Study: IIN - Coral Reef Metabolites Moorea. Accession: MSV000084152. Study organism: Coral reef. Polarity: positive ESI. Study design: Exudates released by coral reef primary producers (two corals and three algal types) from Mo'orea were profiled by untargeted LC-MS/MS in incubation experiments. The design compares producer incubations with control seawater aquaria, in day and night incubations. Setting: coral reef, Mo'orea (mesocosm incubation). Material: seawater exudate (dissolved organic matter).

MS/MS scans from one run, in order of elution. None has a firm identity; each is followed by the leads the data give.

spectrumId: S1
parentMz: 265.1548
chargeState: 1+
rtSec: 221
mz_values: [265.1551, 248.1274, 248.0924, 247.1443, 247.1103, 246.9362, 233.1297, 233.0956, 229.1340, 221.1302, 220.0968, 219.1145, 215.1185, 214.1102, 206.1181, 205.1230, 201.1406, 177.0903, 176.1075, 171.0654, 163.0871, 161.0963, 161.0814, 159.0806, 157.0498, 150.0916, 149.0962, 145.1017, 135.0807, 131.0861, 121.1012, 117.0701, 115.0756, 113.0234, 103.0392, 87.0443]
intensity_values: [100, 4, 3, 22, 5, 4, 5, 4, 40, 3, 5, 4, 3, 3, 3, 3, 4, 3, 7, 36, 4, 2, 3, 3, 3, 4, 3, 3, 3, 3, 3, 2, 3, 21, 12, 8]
By mass alone: 150.0916 C9H12NO+, 145.1017 C11H13+, 131.0861 C10H11+, 121.1012 C9H13+, 115.0756 C6H11O2+, 113.0234 C5H5O3+, 103.0392 C4H7O3+, 87.0443 C4H7O2+. Formula: undetermined. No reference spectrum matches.

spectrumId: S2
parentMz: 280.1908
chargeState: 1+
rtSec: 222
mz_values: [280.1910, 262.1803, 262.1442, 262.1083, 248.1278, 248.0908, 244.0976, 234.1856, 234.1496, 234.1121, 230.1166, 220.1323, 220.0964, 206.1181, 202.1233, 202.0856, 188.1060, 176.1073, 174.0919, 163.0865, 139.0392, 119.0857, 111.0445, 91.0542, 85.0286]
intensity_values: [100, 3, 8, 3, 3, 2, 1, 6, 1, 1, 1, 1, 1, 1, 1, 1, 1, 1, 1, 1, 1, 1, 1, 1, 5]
By mass alone: 139.0392 C7H7O3+, 119.0857 C9H11+, 111.0445 C6H7O2+, 91.0542 C7H7+, 85.0286 C4H5O2+. Formula: undetermined. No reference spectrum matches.

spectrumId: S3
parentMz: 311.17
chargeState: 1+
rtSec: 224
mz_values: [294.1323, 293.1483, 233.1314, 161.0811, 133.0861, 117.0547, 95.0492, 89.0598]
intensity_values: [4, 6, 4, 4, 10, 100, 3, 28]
By mass alone: 133.0861 C6H13O3+, 117.0547 C5H9O3+, 89.0598 C4H9O2+. Commonly read as 89.0598 (polyethylene glycol unit), though other structures fit. Formula: undetermined. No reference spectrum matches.

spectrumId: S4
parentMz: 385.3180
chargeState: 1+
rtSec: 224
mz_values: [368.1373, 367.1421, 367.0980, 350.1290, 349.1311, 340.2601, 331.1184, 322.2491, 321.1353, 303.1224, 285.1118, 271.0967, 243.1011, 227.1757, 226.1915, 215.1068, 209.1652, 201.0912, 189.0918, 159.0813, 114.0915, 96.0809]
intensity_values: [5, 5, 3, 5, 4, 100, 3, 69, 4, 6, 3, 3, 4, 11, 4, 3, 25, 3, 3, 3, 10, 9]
By mass alone: 114.0915 C6H12NO+, 96.0809 C6H10N+. Formula: undetermined. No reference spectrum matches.

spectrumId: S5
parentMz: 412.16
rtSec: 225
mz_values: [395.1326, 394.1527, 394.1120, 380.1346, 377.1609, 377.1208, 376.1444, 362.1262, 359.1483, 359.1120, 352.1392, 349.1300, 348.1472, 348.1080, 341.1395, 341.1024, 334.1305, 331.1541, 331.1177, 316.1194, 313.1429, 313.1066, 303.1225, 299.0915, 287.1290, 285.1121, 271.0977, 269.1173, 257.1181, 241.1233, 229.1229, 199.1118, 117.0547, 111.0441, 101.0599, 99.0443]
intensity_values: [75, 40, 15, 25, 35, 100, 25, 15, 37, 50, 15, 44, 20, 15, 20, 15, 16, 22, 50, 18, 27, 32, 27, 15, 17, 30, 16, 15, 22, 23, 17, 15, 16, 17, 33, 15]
By mass alone: 117.0547 C5H9O3+, 111.0441 C6H7O2+, 101.0599 C5H9O2+, 99.0443 C5H7O2+. Formula: undetermined. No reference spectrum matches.

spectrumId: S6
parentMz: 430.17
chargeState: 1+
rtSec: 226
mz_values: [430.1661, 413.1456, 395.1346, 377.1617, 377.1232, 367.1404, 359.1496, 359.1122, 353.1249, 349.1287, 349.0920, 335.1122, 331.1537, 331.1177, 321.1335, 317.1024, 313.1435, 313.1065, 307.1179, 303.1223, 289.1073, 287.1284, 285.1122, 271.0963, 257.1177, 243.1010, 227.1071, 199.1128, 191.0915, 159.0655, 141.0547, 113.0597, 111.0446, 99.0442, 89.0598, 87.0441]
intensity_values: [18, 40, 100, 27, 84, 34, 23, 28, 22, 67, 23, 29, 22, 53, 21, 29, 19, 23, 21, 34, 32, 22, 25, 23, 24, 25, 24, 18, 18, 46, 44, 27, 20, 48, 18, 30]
By mass alone: 159.0655 C7H11O4+, 141.0547 C7H9O3+, 113.0597 C6H9O2+, 111.0446 C6H7O2+, 99.0442 C5H7O2+, 89.0598 C4H9O2+, 87.0441 C4H7O2+. Commonly read as 89.0598 (polyethylene glycol unit), though other structures fit. Formula: undetermined. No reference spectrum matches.

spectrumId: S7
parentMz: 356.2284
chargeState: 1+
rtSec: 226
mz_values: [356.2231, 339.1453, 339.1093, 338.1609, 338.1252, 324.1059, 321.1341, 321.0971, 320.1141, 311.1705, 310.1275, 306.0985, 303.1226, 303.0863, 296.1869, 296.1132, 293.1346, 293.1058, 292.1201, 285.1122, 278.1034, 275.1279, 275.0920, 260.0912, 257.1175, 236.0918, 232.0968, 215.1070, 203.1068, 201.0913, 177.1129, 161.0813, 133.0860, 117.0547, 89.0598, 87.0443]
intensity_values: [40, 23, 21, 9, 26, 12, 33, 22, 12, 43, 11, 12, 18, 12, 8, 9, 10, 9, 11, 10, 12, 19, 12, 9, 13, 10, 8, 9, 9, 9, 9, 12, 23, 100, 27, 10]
By mass alone: 133.0860 C6H13O3+, 117.0547 C5H9O3+, 89.0598 C4H9O2+, 87.0443 C4H7O2+. Commonly read as 133.0860 (polyethylene glycol unit), 89.0598 (polyethylene glycol unit), though other structures fit. Formula: undetermined. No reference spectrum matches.

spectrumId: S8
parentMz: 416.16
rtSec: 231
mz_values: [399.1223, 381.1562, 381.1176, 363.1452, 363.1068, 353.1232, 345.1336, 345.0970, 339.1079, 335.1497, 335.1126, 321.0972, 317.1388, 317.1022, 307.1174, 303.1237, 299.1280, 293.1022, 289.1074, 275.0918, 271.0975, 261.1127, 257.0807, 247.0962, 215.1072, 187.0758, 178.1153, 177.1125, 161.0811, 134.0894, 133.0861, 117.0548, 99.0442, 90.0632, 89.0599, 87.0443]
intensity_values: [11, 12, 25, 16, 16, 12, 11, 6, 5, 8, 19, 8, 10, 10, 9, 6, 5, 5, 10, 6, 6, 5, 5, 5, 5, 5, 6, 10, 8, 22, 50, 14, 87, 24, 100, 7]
By mass alone: 161.0811 C7H13O4+, 133.0861 C6H13O3+, 117.0548 C5H9O3+, 99.0442 C5H7O2+, 89.0599 C4H9O2+, 87.0443 C4H7O2+. Commonly read as 133.0861 (polyethylene glycol unit), 89.0599 (polyethylene glycol unit), though other structures fit. Formula: undetermined. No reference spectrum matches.

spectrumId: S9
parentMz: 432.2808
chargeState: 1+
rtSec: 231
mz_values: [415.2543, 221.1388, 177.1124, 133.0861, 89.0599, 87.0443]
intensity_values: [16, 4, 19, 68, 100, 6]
By mass alone: 133.0861 C6H13O3+, 89.0599 C4H9O2+, 87.0443 C4H7O2+. Commonly read as 133.0861 (polyethylene glycol unit), 89.0599 (polyethylene glycol unit), though other structures fit. Formula: undetermined. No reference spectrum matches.

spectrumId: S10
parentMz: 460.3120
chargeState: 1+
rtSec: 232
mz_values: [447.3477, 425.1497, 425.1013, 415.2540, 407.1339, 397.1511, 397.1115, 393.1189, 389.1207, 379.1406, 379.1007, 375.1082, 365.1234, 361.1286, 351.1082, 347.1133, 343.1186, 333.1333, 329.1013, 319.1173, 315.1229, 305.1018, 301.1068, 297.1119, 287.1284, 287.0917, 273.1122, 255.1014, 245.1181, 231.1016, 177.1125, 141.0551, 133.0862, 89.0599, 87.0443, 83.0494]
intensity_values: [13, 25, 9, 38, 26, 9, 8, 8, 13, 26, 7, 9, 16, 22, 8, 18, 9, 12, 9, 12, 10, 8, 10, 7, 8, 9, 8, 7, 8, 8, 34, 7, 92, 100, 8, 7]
By mass alone: 141.0551 C7H9O3+, 133.0862 C6H13O3+, 89.0599 C4H9O2+, 87.0443 C4H7O2+, 83.0494 C5H7O+. Commonly read as 133.0862 (polyethylene glycol unit), 89.0599 (polyethylene glycol unit), though other structures fit. Formula: undetermined. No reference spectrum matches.

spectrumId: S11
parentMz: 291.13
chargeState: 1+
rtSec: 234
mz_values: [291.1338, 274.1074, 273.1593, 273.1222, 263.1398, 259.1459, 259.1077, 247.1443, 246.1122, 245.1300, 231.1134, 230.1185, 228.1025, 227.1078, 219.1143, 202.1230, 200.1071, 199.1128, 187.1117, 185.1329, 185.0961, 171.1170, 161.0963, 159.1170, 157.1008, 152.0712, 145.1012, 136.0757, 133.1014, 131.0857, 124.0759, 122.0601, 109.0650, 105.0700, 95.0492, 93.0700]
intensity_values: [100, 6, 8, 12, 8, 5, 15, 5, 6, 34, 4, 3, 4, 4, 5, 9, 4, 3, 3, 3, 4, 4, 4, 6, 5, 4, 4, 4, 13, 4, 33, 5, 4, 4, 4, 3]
By mass alone: 136.0757 C8H10NO+, 133.1014 C10H13+, 131.0857 C10H11+, 124.0759 C7H10NO+, 122.0601 C7H8NO+, 109.0650 C7H9O+, 105.0700 C8H9+, 95.0492 C6H7O+. Formula: undetermined. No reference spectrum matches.

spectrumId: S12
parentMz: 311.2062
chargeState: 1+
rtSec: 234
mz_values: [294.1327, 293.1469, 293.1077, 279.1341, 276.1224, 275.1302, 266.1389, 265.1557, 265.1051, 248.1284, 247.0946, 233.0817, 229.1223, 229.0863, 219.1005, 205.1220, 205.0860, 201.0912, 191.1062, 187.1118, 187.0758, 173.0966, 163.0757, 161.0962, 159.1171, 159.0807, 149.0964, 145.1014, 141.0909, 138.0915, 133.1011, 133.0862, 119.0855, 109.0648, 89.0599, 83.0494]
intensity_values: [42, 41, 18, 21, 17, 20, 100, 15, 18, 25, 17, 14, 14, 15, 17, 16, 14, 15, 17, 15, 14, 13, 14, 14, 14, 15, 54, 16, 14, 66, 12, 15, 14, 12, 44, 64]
By mass alone: 149.0964 C10H13O+, 138.0915 C8H12NO+, 133.0862 C6H13O3+, 109.0648 C7H9O+, 89.0599 C4H9O2+, 83.0494 C5H7O+. Commonly read as 89.0599 (polyethylene glycol unit), though other structures fit. Formula: undetermined. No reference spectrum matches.

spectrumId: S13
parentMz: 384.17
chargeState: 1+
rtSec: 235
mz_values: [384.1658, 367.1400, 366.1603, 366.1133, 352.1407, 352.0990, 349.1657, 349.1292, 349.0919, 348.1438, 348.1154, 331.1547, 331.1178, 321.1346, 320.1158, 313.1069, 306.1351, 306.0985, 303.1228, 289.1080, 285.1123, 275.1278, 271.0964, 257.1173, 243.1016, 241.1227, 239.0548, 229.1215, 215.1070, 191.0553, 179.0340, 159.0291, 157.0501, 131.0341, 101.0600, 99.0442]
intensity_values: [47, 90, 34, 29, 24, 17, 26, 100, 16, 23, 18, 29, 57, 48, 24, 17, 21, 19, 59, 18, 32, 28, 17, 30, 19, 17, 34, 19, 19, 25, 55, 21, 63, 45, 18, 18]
By mass alone: 159.0291 C6H7O5+, 157.0501 C7H9O4+, 131.0341 C5H7O4+, 101.0600 C5H9O2+, 99.0442 C5H7O2+. Formula: undetermined. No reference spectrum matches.

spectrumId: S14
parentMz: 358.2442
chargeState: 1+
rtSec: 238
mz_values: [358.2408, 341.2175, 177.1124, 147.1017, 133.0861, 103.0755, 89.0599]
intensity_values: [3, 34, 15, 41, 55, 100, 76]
By mass alone: 147.1017 C7H15O3+, 133.0861 C6H13O3+, 103.0755 C5H11O2+, 89.0599 C4H9O2+. Commonly read as 133.0861 (polyethylene glycol unit), 89.0599 (polyethylene glycol unit), though other structures fit. Formula: undetermined. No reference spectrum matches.

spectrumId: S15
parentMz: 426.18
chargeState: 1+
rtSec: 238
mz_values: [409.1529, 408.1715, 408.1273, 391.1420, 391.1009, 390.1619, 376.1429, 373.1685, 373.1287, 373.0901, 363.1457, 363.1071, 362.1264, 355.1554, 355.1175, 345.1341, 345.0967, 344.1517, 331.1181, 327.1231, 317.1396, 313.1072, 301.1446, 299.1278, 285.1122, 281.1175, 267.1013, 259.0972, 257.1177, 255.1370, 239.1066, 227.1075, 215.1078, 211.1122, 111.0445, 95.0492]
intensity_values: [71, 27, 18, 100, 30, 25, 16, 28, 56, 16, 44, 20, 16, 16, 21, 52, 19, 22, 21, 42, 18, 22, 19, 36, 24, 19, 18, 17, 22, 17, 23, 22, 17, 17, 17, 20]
By mass alone: 111.0445 C6H7O2+, 95.0492 C6H7O+. Formula: undetermined. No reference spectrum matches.

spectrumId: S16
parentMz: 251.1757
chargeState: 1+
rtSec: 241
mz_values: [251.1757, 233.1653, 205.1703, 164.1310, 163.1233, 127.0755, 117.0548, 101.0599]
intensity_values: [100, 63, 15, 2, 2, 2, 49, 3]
By mass alone: 101.0599 C5H9O2+. Formula: undetermined. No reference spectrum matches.
